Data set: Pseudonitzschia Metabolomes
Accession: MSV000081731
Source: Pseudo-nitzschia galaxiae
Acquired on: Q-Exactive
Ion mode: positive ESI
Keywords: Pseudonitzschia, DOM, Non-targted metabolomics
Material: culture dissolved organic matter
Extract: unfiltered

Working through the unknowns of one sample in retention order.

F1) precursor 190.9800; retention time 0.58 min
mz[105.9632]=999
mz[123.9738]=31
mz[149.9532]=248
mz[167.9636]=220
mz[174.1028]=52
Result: Reads as inorganic or metal-containing ion. Estimated probability 0.80.

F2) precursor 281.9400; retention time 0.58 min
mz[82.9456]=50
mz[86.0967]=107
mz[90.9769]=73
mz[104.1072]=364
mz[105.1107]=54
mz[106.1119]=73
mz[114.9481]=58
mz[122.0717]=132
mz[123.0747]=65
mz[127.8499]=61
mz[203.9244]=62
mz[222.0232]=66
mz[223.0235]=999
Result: Reads as inorganic or metal-containing ion. This scan alone may not settle the call. Estimated probability 0.78.

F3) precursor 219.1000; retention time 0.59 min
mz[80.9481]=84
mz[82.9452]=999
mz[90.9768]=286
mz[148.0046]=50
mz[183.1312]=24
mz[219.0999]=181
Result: Ion formula probably C11H16NaO3+. This ion alone may not settle the call. Much of the strong signal is not assigned to this ion.
